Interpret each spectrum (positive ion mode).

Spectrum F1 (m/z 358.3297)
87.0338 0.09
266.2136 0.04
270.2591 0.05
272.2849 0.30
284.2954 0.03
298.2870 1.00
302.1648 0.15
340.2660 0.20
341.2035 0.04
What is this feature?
Tentative composition C21H44NO3+. A better scan would help confirm this. RT 1395 s.

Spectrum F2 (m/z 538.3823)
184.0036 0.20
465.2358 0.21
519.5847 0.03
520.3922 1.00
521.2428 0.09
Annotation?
The ion is C27H57NO7P+. A better scan would help confirm this. Much of the strong signal is not assigned to this ion. RT 1396 s.

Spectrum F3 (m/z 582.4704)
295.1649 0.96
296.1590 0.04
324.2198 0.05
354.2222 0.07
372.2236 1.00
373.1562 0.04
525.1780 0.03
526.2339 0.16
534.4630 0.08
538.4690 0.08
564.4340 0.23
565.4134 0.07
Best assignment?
Tentative composition C34H64NO6+. A better scan would help confirm this. Much of the strong signal is not assigned to this ion. RT 1406 s.

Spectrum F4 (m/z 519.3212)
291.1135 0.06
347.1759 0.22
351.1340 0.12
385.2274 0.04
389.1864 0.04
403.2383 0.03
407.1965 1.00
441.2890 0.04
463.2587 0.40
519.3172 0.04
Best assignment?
Mass differences fit C4H8 to 463.2587. Formula candidates: C30H48O5P+ (score 0.47, explains 94%). RT 1407 s.

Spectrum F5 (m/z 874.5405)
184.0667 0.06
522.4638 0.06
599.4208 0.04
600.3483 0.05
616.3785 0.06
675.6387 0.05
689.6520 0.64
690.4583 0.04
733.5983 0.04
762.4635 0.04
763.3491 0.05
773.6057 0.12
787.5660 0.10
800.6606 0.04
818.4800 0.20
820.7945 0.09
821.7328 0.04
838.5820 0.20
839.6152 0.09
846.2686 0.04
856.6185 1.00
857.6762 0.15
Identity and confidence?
Tentative composition C45H81NO13P+. Much of the strong signal is not assigned to this ion. RT 1410 s.

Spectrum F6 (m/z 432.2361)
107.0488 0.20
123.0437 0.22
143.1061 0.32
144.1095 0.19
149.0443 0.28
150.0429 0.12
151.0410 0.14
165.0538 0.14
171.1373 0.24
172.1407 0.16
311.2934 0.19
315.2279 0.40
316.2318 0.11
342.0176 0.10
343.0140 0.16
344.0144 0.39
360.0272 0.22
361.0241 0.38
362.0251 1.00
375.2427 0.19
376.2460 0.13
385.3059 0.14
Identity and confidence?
Fragments with one fitting formula: 171.1373 C10H19O2+, 143.1061 C8H15O2+, 123.0437 C7H7O2+, 107.0488 C7H7O+. RT 1410 s.

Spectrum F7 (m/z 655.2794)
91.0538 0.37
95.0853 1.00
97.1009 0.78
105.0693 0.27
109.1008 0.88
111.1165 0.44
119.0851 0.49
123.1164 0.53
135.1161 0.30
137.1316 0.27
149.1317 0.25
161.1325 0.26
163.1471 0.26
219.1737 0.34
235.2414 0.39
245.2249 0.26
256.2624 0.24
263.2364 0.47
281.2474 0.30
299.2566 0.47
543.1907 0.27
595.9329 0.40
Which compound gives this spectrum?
Formula candidates: C28H47O17+ (score 0.59, explains 95%). If right, neutral C28H46O17, [M+H]+. If C28H47O17+: fragments: 543.1907 C21H35O16+, 299.2566 C18H35O3+, 281.2474 C18H33O2+, 263.2364 C18H31O+, 245.2249 C18H29+, 235.2414 C17H31+, 219.1737 C15H23O+, 163.1471 C12H19+, 161.1325 C12H17+, 149.1317 C11H17+, 137.1316 C10H17+, 135.1161 C10H15+, 123.1164 C9H15+, 119.0851 C9H11+, 111.1165 C8H15+, 109.1008 C8H13+, 105.0693 C8H9+, 97.1009 C7H13+, 95.0853 C7H11+, 91.0538 C7H7+. RT 1416 s.

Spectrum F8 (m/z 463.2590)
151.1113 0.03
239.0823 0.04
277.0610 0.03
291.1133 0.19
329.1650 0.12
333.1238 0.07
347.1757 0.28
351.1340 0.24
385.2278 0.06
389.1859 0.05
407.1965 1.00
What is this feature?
Mass differences fit C4H8 to 407.1965. Formula candidates: C26H40O5P+ (score 0.25, explains 94%). RT 1417 s.

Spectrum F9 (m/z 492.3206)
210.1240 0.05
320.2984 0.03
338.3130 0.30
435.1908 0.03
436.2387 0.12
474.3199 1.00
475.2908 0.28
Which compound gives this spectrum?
Tentative composition C28H47NO4P+. Another ion of the same compound would help confirm this. Much of the strong signal is not assigned to this ion. RT 1422 s.

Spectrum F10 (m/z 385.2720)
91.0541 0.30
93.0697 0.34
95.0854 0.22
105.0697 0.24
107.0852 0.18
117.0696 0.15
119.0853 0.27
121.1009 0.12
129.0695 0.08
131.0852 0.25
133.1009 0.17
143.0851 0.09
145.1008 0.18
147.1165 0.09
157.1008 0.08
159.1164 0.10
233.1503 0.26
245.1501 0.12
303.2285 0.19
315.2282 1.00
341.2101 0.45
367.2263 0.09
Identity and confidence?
The ion is C25H37O3+. RT 1423 s.
Assigned peaks: 341.2101: C22H29O3+ (C3H8 lost); 159.1164: C12H15+; 157.1008: C12H13+; 147.1165: C11H15+; 145.1008: C11H13+; 143.0851: C11H11+; 133.1009: C10H13+; 131.0852: C10H11+; 129.0695: C10H9+; 121.1009: C9H13+; 119.0853: C9H11+; 117.0696: C9H9+; 107.0852: C8H11+; 105.0697: C8H9+; 95.0854: C7H11+; 93.0697: C7H9+; 91.0541: C7H7+

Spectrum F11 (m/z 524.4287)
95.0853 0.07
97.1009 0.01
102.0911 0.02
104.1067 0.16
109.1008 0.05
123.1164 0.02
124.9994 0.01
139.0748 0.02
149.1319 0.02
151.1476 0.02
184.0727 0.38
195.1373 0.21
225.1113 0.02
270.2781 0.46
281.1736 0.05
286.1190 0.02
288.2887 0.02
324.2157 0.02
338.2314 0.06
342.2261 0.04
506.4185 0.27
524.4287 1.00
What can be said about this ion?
Mass differences fit H2O to 506.4185. Fragments with one fitting formula: 109.1008 C8H13+, 104.1067 C5H14NO+, 95.0853 C7H11+. Commonly read as 104.1067 (choline), though other structures fit. RT 1435 s.

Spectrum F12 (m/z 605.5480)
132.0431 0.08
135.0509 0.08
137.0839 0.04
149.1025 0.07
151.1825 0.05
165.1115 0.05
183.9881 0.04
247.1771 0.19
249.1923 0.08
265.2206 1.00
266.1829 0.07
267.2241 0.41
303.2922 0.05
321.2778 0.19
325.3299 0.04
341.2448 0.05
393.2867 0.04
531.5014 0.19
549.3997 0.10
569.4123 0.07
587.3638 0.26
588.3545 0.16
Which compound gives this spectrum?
The ion is C39H73O4+. A better scan would help confirm this. RT 1437 s.

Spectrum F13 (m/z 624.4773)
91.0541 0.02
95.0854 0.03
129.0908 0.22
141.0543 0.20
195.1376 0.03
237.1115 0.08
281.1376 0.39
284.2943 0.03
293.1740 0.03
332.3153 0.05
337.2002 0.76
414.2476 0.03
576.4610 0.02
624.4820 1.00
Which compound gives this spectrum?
Fragments with one fitting formula: 141.0543 C7H9O3+, 129.0908 C7H13O2+. Formula candidates: C34H67NNaO7+ (score 0.12, explains 94%). RT 1437 s.

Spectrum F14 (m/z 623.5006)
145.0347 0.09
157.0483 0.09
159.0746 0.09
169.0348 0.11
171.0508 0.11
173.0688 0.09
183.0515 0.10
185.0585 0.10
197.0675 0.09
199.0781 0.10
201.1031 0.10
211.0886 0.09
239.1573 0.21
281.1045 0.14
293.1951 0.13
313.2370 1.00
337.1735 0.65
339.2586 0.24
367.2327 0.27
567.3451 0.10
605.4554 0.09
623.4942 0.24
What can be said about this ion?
The ion is C41H67O4+. A better scan would help confirm this. Much of the strong signal is not assigned to this ion. RT 1441 s.

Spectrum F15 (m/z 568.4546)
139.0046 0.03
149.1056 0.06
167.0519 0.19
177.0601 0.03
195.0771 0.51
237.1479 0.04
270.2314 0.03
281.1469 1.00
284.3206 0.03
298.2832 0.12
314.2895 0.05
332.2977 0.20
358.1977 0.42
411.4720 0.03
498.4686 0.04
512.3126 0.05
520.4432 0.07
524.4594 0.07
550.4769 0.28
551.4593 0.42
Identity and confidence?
Tentative composition C33H62NO6+. A better scan would help confirm this. Much of the strong signal is not assigned to this ion. RT 1448 s.

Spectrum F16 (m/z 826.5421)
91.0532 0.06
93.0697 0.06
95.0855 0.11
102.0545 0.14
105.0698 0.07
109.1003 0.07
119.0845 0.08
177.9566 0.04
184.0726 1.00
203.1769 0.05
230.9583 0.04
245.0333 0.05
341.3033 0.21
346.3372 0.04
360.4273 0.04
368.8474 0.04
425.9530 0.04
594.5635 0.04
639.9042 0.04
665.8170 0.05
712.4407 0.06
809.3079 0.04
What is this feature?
Tentative composition C41H81NO13P+. Another ion of the same compound would help confirm this. RT 1449 s.
Assigned peaks: 341.3033: C21H41O3+; 184.0726: C5H15NO4P+; 119.0845: C9H11+; 109.1003: C8H13+; 105.0698: C8H9+; 95.0855: C7H11+; 93.0697: C7H9+; 91.0532: C7H7+

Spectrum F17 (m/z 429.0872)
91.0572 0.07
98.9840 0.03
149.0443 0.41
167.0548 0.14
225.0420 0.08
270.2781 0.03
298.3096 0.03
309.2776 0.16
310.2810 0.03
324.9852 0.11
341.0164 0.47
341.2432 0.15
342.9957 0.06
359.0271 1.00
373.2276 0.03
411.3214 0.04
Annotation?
Likely siloxane background ion. RT 1450 s.

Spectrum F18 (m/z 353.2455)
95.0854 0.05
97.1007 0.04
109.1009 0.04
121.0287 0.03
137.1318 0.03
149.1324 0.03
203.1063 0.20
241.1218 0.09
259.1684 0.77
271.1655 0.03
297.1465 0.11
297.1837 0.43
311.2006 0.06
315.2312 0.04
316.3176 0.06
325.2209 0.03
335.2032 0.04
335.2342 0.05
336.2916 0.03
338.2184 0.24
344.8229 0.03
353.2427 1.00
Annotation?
Mass differences fit C4H8 to 297.1837. Fragments with one fitting formula: 109.1009 C8H13+, 97.1007 C7H13+, 95.0854 C7H11+. RT 1454 s.

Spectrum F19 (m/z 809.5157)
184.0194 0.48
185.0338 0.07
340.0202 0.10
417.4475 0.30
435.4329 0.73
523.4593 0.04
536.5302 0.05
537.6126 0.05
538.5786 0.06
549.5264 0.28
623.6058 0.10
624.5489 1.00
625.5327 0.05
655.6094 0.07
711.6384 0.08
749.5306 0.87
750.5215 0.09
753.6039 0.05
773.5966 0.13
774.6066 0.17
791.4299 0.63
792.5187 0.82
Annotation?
Tentative composition C41H78O13P+. A better scan would help confirm this. RT 1456 s.

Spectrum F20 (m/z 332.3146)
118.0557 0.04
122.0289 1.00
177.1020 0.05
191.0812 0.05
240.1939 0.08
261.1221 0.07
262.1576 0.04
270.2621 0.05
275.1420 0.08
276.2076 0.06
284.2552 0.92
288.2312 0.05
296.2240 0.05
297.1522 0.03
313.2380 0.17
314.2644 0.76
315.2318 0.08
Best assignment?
Tentative composition C19H42NO3+. Much of the strong signal is not assigned to this ion. RT 1457 s.

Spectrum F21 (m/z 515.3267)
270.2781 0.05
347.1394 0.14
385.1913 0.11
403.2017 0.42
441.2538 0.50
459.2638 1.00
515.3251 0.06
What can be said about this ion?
Tentative composition C31H48O4P+. RT 1461 s.
Assigned peaks: 515.3251: C31H48O4P+ precursor; 459.2638: C27H40O4P+ (C4H8 lost); 441.2538: C27H38O3P+ (C4H10O lost); 403.2017: C23H32O4P+; 385.1913: C23H30O3P+; 347.1394: C19H24O4P+

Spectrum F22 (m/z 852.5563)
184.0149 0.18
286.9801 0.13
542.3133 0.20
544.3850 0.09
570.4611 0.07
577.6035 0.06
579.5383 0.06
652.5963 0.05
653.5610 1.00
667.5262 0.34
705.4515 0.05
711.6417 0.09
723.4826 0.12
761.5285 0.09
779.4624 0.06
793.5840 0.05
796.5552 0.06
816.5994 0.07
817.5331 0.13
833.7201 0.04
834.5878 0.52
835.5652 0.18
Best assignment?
A weak lead: PI 34:2, C43H79O13P, [M+NH4]+. A better scan would help confirm this. RT 1463 s.
Assigned peaks: 761.5285: C41H78O10P+ (C2H5NO3 lost); 723.4826: C40H70NO8P+•; 667.5262: C36H76O8P+; 653.5610: C40H78O4P+; 570.4611: C33H65NO4P+; 184.0149: C7H7NO3P+

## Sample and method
Source: Homo sapiens
MS platform: LTQ Orbitrap Velos
Preparation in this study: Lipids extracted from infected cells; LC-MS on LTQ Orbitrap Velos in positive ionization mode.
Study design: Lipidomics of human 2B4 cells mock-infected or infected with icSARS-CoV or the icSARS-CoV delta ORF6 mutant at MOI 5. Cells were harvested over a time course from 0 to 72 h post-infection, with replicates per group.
Run details: time: 24 h post-infection; dose: MOI 5; material: cells; method: lipidomics, positive ionization, LTQ Orbitrap Velos; strain: 2B4; treatment: mock infection
Data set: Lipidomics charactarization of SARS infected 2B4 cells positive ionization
Tags: proteomics
Repository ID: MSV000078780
